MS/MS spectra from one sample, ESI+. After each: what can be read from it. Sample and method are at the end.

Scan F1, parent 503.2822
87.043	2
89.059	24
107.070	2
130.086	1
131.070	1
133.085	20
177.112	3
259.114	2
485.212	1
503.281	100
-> Likely formula C23H44O10 ([M+Na]+, ion C23H44NaO10+). Another ion of the same compound would help confirm this. (p = 0.78). Observed at 411 s.

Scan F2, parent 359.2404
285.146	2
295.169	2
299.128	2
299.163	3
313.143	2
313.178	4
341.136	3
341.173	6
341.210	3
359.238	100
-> Best ion formula, uncertain: C17H36NaO6+. Another ion of the same compound would help confirm this. Observed at 412 s.

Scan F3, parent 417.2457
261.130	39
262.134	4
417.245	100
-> Likely formula C19H38O8 ([M+Na]+, ion C19H38NaO8+). (p = 0.90). Observed at 415 s.

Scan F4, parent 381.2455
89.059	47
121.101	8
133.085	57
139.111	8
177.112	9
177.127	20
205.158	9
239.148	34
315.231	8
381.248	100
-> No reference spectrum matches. No confident formula. Small ions: 139.111 C9H15O+, 121.101 C9H13+, 89.059 C4H9O2+. Possible markers: 89.059 (polyethylene glycol unit). Observed at 415 s.

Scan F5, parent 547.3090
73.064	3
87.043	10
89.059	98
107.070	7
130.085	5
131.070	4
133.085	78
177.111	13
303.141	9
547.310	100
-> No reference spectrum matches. No confident formula. Small ions: 107.070 C4H11O3+, 89.059 C4H9O2+, 87.043 C4H7O2+. Possible markers: 89.059 (polyethylene glycol unit). Observed at 416 s.

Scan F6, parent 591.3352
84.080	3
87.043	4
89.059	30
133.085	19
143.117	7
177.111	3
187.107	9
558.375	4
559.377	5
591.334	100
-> Likely formula C27H52O12 ([M+Na]+, ion C27H52NaO12+). Another ion of the same compound would help confirm this. (p = 0.89). Observed at 419 s.

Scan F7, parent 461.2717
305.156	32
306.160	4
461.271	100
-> Best ion formula, uncertain: C21H42NaO9+. (p = 0.67). Observed at 420 s.

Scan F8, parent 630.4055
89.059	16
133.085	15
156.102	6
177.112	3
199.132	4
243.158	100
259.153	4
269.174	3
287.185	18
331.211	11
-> Peaks explained: 287.185 C15H27O5+, 243.158 C13H23O4+. Likely formula C29H56O13 ([M+NH4]+, ion C29H60NO13+). (p = 0.87). Observed at 422 s.
Possible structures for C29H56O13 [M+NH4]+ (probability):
  9% O=C(O)CCCCCCCCCC(=O)OCCOCCOCCOCCOCCOCCOCCOCCOCCO (in silico)
  3% O=C(CCCCCCCCCC(=O)OCCOCCOCCOCCOCCO)OCCOCCOCCOCCO (in silico)
  88% something else

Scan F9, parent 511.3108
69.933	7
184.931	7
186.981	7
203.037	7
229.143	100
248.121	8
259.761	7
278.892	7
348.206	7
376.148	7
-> Likely formula C24H46O11 ([M+H]+, ion C24H47O11+). This scan alone may not settle the call. (p = 0.85). Observed at 424 s.

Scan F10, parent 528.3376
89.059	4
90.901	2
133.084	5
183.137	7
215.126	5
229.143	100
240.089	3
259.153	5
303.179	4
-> Likely formula C24H46O11 ([M+NH4]+, ion C24H50NO11+). This scan alone may not settle the call. (p = 0.89). Observed at 425 s.

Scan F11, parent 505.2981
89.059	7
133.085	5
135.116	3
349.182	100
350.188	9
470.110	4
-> Likely formula C23H46O10 ([M+Na]+, ion C23H46NaO10+). Another ion of the same compound would help confirm this. (p = 0.86). Observed at 426 s.

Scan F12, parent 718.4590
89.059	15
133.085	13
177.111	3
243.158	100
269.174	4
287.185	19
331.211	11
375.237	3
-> Assigned ions: 287.185 C15H27O5+, 243.158 C13H23O4+. Likely formula C33H64O15 ([M+NH4]+, ion C33H68NO15+). (p = 0.78). Observed at 427 s.

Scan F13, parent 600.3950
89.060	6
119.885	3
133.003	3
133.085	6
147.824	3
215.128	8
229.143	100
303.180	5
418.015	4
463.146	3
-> Best ion formula, uncertain: C28H58NO12+. Another ion of the same compound would help confirm this. (p = 0.53). Observed at 429 s.

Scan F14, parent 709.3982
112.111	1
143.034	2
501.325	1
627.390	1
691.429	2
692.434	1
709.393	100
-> Best ion formula, uncertain: C32H62NaO15+. Another ion of the same compound would help confirm this. Observed at 439 s.

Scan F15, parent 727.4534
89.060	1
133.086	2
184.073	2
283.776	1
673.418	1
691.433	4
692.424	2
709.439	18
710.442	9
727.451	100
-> Peaks explained: 709.439 C41H61N2O8+, 673.418 C41H57N2O6+. Likely formula C41H62N2O9 ([M+H]+, ion C41H63N2O9+). (p = 0.73). Observed at 441 s.

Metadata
Source given for the study: environmental samples
Mass spectrometer: LTQ Orbitrap Elite
Sample: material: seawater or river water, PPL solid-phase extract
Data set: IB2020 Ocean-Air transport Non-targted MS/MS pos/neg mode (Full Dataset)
Tags: Non-targted MS/MS, DOM, Aerosols, Anthropogenic pollution
MassIVE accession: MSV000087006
